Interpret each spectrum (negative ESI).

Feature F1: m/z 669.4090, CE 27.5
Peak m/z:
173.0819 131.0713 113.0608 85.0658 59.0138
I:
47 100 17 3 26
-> Ranked ion formulas (unconfirmed): C33H57N4O10- (97% of fragment height). By mass alone: 131.0713 C6H11O3-, 113.0608 C6H9O2-, 59.0138 C2H3O2-.

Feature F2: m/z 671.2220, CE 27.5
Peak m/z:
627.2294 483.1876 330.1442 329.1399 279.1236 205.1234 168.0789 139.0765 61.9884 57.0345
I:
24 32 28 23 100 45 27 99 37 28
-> By mass alone: 57.0345 C3H5O-.

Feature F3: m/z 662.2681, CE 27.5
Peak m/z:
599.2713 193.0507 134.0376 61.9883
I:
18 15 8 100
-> Ranked ion formulas (unconfirmed): C29H44NO16- (95% of fragment height).

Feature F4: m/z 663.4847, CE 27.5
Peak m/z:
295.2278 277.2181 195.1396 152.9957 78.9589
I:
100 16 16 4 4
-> Ion formula probably C39H67O8-. Estimated probability 0.81.
Peak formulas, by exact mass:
- 295.2278: C18H31O3-
- 277.2181: C18H29O2-
- 195.1396: C12H19O2-

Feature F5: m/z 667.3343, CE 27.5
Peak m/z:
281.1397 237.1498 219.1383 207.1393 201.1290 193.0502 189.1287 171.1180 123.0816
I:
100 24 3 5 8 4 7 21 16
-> Ranked ion formulas (unconfirmed): C35H47N4O9- (100% of fragment height). By mass alone: 171.1180 C13H15-, 123.0816 C8H11O-.

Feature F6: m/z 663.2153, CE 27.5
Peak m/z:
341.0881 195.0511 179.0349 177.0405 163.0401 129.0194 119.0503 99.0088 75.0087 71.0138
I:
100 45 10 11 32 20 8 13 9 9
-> Ranked ion formulas (unconfirmed): C28H39O18- (98% of fragment height). Assuming C28H39O18-: assigned ions: 341.0881 C15H17O9-, 195.0511 C6H11O7-, 179.0349 C9H7O4-, 177.0405 C6H9O6-, 163.0401 C9H7O3-, 129.0194 C5H5O4-, 119.0503 C8H7O-, 99.0088 C4H3O3-, 75.0087 C2H3O3-, 71.0138 C3H3O2-.

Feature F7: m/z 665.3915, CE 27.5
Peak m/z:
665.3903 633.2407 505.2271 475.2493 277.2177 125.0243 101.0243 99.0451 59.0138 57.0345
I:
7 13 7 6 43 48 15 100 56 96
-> Ion formula probably C36H57O11-. Estimated probability 0.64.
Peak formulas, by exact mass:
- 665.3903: C36H57O11- precursor
- 277.2177: C18H29O2-
- 125.0243: C6H5O3-
- 101.0243: C4H5O3-
- 99.0451: C5H7O2-
- 59.0138: C2H3O2-
- 57.0345: C3H5O-

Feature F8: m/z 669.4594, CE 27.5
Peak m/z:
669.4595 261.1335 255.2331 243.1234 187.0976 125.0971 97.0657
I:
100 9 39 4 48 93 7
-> Ranked ion formulas (unconfirmed): C38H61N4O6- (90% of fragment height). By mass alone: 125.0971 C8H13O-, 97.0657 C6H9O-.

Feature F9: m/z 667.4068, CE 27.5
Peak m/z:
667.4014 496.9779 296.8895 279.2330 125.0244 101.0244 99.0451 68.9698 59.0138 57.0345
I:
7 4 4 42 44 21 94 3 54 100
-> Ion C36H59O11-, likely [M-H]- of C36H60O11; structure open. Estimated probability 0.73.
Peak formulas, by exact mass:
- 667.4014: C36H59O11- precursor
- 279.2330: C18H31O2-
- 125.0244: C6H5O3-
- 101.0244: C4H5O3-
- 99.0451: C5H7O2-
- 59.0138: C2H3O2-
- 57.0345: C3H5O-

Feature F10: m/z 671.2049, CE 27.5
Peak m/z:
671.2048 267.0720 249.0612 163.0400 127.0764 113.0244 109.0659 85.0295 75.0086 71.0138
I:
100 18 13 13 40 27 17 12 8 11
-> Ranked ion formulas (unconfirmed): C26H39O20- (97% of fragment height). Assuming C26H39O20-: fragments: 267.0720 C9H15O9-, 249.0612 C9H13O8-, 163.0400 C9H7O3-, 127.0764 C7H11O2-, 113.0244 C5H5O3-, 109.0659 C7H9O-, 85.0295 C4H5O2-, 75.0086 C2H3O3-, 71.0138 C3H3O2-.

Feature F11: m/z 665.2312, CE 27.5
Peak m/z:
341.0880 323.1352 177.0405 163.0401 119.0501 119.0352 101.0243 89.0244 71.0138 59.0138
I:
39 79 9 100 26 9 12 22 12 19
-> Ranked ion formulas (unconfirmed): C28H41O18- (97% of fragment height). Assuming C28H41O18-: assigned ions: 341.0880 C15H17O9-, 323.1352 C13H23O9-, 177.0405 C6H9O6-, 163.0401 C9H7O3-, 119.0501 C8H7O-, 119.0352 C4H7O4-, 101.0243 C4H5O3-, 89.0244 C3H5O3-, 71.0138 C3H3O2-, 59.0138 C2H3O2-.

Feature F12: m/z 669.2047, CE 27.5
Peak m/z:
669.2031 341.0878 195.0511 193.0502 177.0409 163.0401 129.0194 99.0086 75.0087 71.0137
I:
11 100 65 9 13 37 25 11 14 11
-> Ion formula probably C30H37O17-. Estimated probability 0.83.
Peak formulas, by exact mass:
- 669.2031: C30H37O17- precursor
- 341.0878: C15H17O9-
- 195.0511: C6H11O7-
- 193.0502: C10H9O4-
- 177.0409: C6H9O6-
- 163.0401: C9H7O3-
- 129.0194: C5H5O4-
- 99.0086: C4H3O3-
- 75.0087: C2H3O3-
- 71.0137: C3H3O2-

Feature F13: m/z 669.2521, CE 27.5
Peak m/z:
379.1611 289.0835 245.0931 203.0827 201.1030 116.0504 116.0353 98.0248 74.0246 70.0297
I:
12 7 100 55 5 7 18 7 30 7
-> Ranked ion formulas (unconfirmed): C30H41N2O15- (96% of fragment height). By mass alone: 116.0504 C8H6N-, 116.0353 C4H6NO3-, 98.0248 C4H4NO2-, 74.0246 C2H4NO2-, 70.0297 C3H4NO-. Commonly read as 74.0246 (glycinate), though other structures fit.

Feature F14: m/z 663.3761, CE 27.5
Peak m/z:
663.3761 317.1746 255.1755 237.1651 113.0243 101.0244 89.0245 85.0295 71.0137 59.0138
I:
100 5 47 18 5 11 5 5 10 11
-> Ranked ion formulas (unconfirmed): C37H51N4O7- (95% of fragment height). By mass alone: 113.0243 C5H5O3-, 101.0244 C4H5O3-, 89.0245 C3H5O3-, 85.0295 C4H5O2-, 71.0137 C3H3O2-, 59.0138 C2H3O2-.

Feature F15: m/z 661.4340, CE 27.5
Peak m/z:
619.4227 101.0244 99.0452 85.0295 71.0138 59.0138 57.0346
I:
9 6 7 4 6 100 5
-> Ranked ion formulas (unconfirmed): C38H61O9- (92% of fragment height). By mass alone: 101.0244 C4H5O3-, 99.0452 C5H7O2-, 71.0138 C3H3O2-, 59.0138 C2H3O2-, 57.0346 C3H5O-.

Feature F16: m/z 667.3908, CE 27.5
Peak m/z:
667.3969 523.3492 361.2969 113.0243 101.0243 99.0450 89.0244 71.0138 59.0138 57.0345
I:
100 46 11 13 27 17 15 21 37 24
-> Ranked ion formulas (unconfirmed): C32H59O14- (100% of fragment height). Assuming C32H59O14-: fragment formulas: 523.3492 C26H51O10-, 361.2969 C20H41O5-, 113.0243 C5H5O3-, 101.0243 C4H5O3-, 99.0450 C5H7O2-, 89.0244 C3H5O3-, 71.0138 C3H3O2-, 59.0138 C2H3O2-, 57.0345 C3H5O-.

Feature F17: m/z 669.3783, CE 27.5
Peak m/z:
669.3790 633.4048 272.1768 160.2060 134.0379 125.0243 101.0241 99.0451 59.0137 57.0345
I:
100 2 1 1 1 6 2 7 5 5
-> Ion formula probably C36H58ClO9-. Estimated probability 0.81.
Peak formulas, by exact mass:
- 669.3790: C36H58ClO9- precursor
- 134.0379: C8H6O2-•
- 125.0243: C6H5O3-
- 101.0241: C4H5O3-
- 99.0451: C5H7O2-
- 59.0137: C2H3O2-
- 57.0345: C3H5O-

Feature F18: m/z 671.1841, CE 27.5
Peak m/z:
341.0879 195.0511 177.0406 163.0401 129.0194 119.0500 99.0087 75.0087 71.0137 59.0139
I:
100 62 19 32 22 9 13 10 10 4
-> Ion formula probably C29H35O18-. Estimated probability 0.81.
Peak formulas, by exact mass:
- 341.0879: C15H17O9-
- 195.0511: C6H11O7-
- 177.0406: C6H9O6-
- 163.0401: C9H7O3-
- 129.0194: C5H5O4-
- 119.0500: C8H7O-
- 99.0087: C4H3O3-
- 75.0087: C2H3O3-
- 71.0137: C3H3O2-
- 59.0139: C2H3O2-

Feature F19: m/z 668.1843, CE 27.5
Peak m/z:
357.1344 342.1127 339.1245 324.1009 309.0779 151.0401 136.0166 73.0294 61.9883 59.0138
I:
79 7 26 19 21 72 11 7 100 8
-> Ranked ion formulas (unconfirmed): C29H34NO17- (91% of fragment height). Assuming C29H34NO17-: peaks explained: 357.1344 C20H21O6-, 339.1245 C20H19O5-, 309.0779 C18H13O5-, 151.0401 C8H7O3-, 73.0294 C3H5O2-, 59.0138 C2H3O2-.

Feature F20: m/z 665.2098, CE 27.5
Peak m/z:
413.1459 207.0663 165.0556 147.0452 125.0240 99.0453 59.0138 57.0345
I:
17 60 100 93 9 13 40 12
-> Ranked ion formulas (unconfirmed): C31H37O16- (86% of fragment height). Top candidate: [M-H]- of C31H38O16. Assuming C31H37O16-: main product ions: 413.1459 C19H25O10-, 207.0663 C11H11O4-, 165.0556 C9H9O3-, 147.0452 C9H7O2-, 125.0240 C6H5O3-, 99.0453 C5H7O2-, 59.0138 C2H3O2-, 57.0345 C3H5O-.

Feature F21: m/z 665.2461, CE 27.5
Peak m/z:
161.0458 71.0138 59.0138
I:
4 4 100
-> Ranked ion formulas (unconfirmed): C32H41O15- (100% of fragment height). Top candidate: [M-H]- of C32H42O15. By mass alone: 59.0138 C2H3O2-.

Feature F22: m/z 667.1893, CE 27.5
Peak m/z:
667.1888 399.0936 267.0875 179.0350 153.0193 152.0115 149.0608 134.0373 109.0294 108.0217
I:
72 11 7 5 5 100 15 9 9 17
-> Ion C30H35O17-, likely [M-H]- of C30H36O17; structure open. Estimated probability 0.89.
Peak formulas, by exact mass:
- 667.1888: C30H35O17- precursor
- 399.0936: C17H19O11-
- 267.0875: C13H15O6-
- 179.0350: C9H7O4-
- 153.0193: C7H5O4-
- 152.0115: C7H4O4-•
- 149.0608: C9H9O2-
- 109.0294: C6H5O2-
- 108.0217: C6H4O2-•

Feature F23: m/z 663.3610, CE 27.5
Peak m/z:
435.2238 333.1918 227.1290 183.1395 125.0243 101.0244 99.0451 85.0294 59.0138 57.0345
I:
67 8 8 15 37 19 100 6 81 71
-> Ranked ion formulas (unconfirmed): C32H55O14- (85% of fragment height). Assuming C32H55O14-: assigned ions: 435.2238 C20H35O10-, 333.1918 C16H29O7-, 227.1290 C12H19O4-, 183.1395 C11H19O2-, 125.0243 C6H5O3-, 101.0244 C4H5O3-, 99.0451 C5H7O2-, 85.0294 C4H5O2-, 59.0138 C2H3O2-, 57.0345 C3H5O-.

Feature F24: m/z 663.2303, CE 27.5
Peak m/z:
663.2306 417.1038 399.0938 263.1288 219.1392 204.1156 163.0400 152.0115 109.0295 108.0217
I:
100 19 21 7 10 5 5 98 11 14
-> Ion C32H39O15-, likely [M-H]- of C32H40O15; structure open. Estimated probability 0.79.
Peak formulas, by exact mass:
- 663.2306: C32H39O15- precursor
- 417.1038: C17H21O12-
- 399.0938: C17H19O11-
- 263.1288: C15H19O4-
- 219.1392: C14H19O2-
- 163.0400: C9H7O3-
- 152.0115: C7H4O4-•
- 109.0295: C6H5O2-
- 108.0217: C6H4O2-•

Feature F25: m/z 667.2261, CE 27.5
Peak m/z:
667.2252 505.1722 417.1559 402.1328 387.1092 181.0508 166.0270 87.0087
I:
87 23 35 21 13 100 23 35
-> Ion formula probably C31H39O16-. Estimated probability 0.53.
Peak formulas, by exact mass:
- 667.2252: C31H39O16- precursor
- 505.1722: C25H29O11-
- 417.1559: C22H25O8-
- 402.1328: C21H22O8-•
- 387.1092: C20H19O8-
- 181.0508: C9H9O4-
- 166.0270: C8H6O4-•
- 87.0087: C3H3O3-
Ranked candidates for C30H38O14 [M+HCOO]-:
- COc1cc(C2OCC3C(c4cc(OC)c(OC5OC(COC(C)=O)C(O)C(O)C5O)c(OC)c4)OCC23)cc(OC)c1O, p=17%
- something else, p=83%

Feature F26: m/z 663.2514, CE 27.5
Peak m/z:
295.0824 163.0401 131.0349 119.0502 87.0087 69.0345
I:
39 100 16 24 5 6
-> Ranked ion formulas (unconfirmed): C29H43O17- (100% of fragment height). Assuming C29H43O17-: peaks explained: 295.0824 C14H15O7-, 163.0401 C9H7O3-, 131.0349 C5H7O4-, 119.0502 C8H7O-, 87.0087 C3H3O3-, 69.0345 C4H5O-.

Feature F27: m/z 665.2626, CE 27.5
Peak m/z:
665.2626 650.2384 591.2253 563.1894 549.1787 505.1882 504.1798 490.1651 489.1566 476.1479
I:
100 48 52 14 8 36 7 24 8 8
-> Ion formula probably C37H37N4O8-. Likely class: Tetrapyrroles and derivatives. Estimated probability 0.87.
Peak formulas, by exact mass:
- 665.2626: C37H37N4O8- precursor
- 650.2384: C36H34N4O8-•
- 591.2253: C34H31N4O6- (C3H6O2 lost)
- 549.1787: C31H25N4O6-
- 476.1479: C25H22N3O7-

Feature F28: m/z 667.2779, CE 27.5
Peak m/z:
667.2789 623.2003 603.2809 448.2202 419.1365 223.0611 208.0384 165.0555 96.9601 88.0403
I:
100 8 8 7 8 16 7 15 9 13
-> By mass alone: 88.0403 C3H6NO2-.

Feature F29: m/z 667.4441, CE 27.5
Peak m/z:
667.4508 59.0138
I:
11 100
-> Ranked ion formulas (unconfirmed): C37H63O10- (67% of fragment height). By mass alone: 59.0138 C2H3O2-.

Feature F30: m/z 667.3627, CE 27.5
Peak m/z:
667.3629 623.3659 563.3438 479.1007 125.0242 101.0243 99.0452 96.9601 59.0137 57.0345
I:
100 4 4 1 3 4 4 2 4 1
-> Ranked ion formulas (unconfirmed): C34H55N2O9S- (69% of fragment height). By mass alone: 125.0242 C6H5O3-, 101.0243 C4H5O3-, 99.0452 C5H7O2-, 59.0137 C2H3O2-, 57.0345 C3H5O-.

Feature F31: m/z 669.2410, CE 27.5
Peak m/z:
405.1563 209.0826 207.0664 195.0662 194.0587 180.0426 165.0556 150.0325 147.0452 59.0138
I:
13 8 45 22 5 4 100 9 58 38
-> Ion formula probably C31H41O16-. Estimated probability 0.88.
Peak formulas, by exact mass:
- 405.1563: C21H25O8-
- 209.0826: C11H13O4-
- 207.0664: C11H11O4-
- 195.0662: C10H11O4-
- 165.0556: C9H9O3-
- 147.0452: C9H7O2-
- 59.0138: C2H3O2-

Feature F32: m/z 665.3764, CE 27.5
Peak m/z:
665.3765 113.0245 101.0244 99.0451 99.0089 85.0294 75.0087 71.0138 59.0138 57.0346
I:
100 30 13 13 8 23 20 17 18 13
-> Ranked ion formulas (unconfirmed): C32H57O14- (93% of fragment height); C33H53N4O10- (91% of fragment height). Assuming C32H57O14-: fragment formulas: 113.0245 C5H5O3-, 101.0244 C4H5O3-, 99.0451 C5H7O2-, 99.0089 C4H3O3-, 85.0294 C4H5O2-, 75.0087 C2H3O3-, 71.0138 C3H3O2-, 59.0138 C2H3O2-, 57.0346 C3H5O-.

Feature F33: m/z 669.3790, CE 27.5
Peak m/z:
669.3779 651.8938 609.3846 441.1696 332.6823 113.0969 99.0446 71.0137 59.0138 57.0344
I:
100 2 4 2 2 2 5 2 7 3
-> By mass alone: 71.0137 C3H3O2-, 59.0138 C2H3O2-, 57.0344 C3H5O-.

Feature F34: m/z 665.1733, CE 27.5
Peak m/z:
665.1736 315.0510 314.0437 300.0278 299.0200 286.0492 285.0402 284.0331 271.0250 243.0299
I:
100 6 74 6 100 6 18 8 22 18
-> Tentatively COc1cc(-c2oc3cc(O)cc(O)c3c(=O)c2OC2OC(COC3OC(C)C(O)C(O)C3O)C(O)C(O)C2OC(C)=O)ccc1O or a related isomer (C30H34O17, [M-H]-). Likely class: Flavonoids. Estimated probability 0.52.
Peak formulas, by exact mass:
- 665.1736: C30H33O17- precursor
- 315.0510: C16H11O7-
- 314.0437: C16H10O7-•
- 285.0402: C15H9O6-
- 243.0299: C13H7O5-
Ranked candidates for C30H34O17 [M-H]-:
- COc1cc(-c2oc3cc(O)cc(O)c3c(=O)c2OC2OC(COC3OC(C)C(O)C(O)C3O)C(O)C(O)C2OC(C)=O)ccc1O, p=13%
- something else, p=87%

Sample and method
Species named by the depositors: Astragalus membranaceus
Instrument: Q Exactive
Project: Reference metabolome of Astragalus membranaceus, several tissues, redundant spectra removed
